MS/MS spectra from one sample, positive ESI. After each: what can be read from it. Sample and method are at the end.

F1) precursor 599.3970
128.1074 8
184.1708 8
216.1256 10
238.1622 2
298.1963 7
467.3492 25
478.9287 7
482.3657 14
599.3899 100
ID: Losses from the precursor: C5H8O4 to 467.3492. Low-mass fragments fit 128.1074 C7H14NO+. RT 1.1 min.

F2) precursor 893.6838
169.1020 9 C13H13+
250.9916 5
251.1241 43
252.1262 4
267.0994 7 C10H20O6P+
313.2178 100 C21H29O2+
314.2183 7
603.4417 17
748.6039 9
750.0995 5
816.7969 3
878.3398 5
ID: Tentatively the lipid PE 46:6 (C51H90NO8P, [M+NH4]+). RT 1.2 min.

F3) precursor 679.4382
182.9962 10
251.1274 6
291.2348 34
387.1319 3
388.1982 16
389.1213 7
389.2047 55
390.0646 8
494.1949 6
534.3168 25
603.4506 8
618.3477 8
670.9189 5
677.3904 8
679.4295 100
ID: Best ion formula, uncertain: C38H64O8P+. RT 1.2 min.

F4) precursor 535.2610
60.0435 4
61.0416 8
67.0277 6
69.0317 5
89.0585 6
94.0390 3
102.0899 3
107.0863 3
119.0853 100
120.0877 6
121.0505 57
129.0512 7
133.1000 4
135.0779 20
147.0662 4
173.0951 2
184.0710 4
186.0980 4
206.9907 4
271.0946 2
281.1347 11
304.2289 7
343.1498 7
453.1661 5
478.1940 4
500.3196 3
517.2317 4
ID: Low-mass fragments fit 119.0853 C9H11+, 89.0585 C4H9O2+. RT 2.7 min.

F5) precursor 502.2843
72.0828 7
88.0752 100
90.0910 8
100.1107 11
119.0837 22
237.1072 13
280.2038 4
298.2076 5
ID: Low-mass fragments fit 90.0910 C4H12NO+, 88.0752 C4H10NO+. RT 2.7 min.

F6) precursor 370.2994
60.0801 28 C3H10N+
69.0706 24 C5H9+
85.0281 100 C4H5O2+
95.0866 24
100.1106 12
107.0847 10 C8H11+
109.1017 13 C8H13+
136.1185 19
210.0837 5
352.1908 16
ID: Likely formula C21H40NO4 ([M]+, ion C21H40NO4+). Class: Fatty Acyls. RT 2.9 min.

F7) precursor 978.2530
193.0441 7
385.0821 3
933.7002 19
961.2179 100 C50H41O20+
961.5968 3
962.0574 6
962.2151 31 C49H40NO20+
968.7162 4
978.2474 58 C50H44NO20+ precursor
ID: Ion formula C50H44NO20+; adduct and structure open. A better scan would help confirm this. RT 2.9 min.

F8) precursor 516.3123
86.0940 12
104.1047 6
109.0999 5
119.0817 5
124.9942 3
132.1026 4
133.0860 19
184.0744 100 C12H10NO+
200.2371 4 C13H30N+
225.0029 5
255.1197 3
266.1811 6
357.1508 2
358.1507 11
441.1837 2
448.6566 5
516.3096 45 C26H47NO7P+ precursor
ID: Tentatively the lipid LPC 18:4 (C26H46NO7P, [M+H]+). A better scan would help confirm this. RT 3.0 min.

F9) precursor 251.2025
67.0555 4
93.0685 16
95.0840 4
105.0697 30 C8H9+
117.0689 3
121.1000 6 C9H13+
131.0869 10
133.0648 100 C9H9O+
135.1178 8
139.1115 4 C9H15O+
152.0792 7
193.0837 9
223.9733 19
ID: Best ion formula, uncertain: C16H27O2+. The call may need more than this one scan. RT 3.0 min.

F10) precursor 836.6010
220.9945 4
221.1392 11 C10H21O5+
283.1703 11 C19H23O2+
389.0970 3
529.3215 7
539.2890 2
680.7500 4
693.3046 2
741.0507 8
744.2520 2
775.5330 4
818.4866 3
819.5623 18 C40H83O16+
820.5687 10
836.5919 100 C40H86NO16+ precursor
ID: Best ion formula, uncertain: C40H86NO16+. A better scan would help confirm this. RT 3.0 min.

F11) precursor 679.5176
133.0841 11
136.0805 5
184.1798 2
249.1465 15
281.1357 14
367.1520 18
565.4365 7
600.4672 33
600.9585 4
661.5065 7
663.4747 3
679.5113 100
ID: Best ion formula, uncertain: C40H71O8+. A better scan would help confirm this. RT 3.0 min.

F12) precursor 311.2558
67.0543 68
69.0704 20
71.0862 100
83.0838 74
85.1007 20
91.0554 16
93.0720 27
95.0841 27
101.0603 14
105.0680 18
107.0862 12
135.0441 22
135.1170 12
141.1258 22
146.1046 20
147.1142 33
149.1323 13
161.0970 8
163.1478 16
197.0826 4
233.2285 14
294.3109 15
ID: Low-mass fragments fit 163.1478 C12H19+, 107.0862 C8H11+, 101.0603 C5H9O2+, 85.1007 C6H13+, 71.0862 C5H11+, 69.0704 C5H9+, 67.0543 C5H7+. RT 3.1 min.

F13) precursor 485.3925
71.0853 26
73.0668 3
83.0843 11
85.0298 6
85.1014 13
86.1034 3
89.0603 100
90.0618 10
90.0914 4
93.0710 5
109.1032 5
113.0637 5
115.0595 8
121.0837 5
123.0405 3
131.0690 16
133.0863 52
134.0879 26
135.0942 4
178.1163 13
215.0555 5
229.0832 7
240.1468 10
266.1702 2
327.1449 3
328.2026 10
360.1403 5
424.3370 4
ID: Low-mass fragments fit 133.0863 C6H13O3+, 89.0603 C4H9O2+, 85.1014 C6H13+, 71.0853 C5H11+. Possible markers: 133.0863 (polyethylene glycol unit), 89.0603 (polyethylene glycol unit). RT 3.1 min.

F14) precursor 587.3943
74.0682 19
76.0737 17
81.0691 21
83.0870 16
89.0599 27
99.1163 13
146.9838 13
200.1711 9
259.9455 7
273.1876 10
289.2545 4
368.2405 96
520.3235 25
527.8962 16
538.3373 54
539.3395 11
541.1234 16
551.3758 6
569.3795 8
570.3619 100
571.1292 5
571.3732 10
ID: Losses from the precursor: NH3 to 570.3619. Low-mass fragments fit 99.1163 C7H15+, 89.0599 C4H9O2+, 81.0691 C6H9+. Possible markers: 89.0599 (polyethylene glycol unit). RT 3.2 min.

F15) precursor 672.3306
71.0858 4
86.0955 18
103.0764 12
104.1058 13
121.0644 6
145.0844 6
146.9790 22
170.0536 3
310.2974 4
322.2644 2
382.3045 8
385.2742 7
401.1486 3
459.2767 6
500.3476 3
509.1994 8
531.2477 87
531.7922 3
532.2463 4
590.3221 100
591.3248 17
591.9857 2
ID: Low-mass fragments fit 104.1058 C5H14NO+, 86.0955 C5H12N+. Possible markers: 86.0955 (leucine or isoleucine immonium). RT 3.2 min.

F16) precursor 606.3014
67.0534 4
71.0732 7
86.0961 31 C5H12N+
89.0657 4
104.1060 10 C5H14NO+
123.0377 3
162.9537 43
199.0189 4
285.1788 2
338.2295 2
547.2217 100 C27H41KO7P+
547.3140 5
548.2225 10
548.3351 3
606.2969 27 C30H50KNO7P+ precursor
ID: Tentatively the lipid LPC 22:6 (C30H50NO7P, [M+K]+). This ion alone may not settle the call. RT 3.3 min.

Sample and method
Mass spectrometer: 6560 Q-TOF LC/MS
Study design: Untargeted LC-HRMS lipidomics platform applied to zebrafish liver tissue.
This injection: run type: pooled QC
Data set: Lipidomics of zebrafish liver tissues
Keywords: lipidomics
Accession: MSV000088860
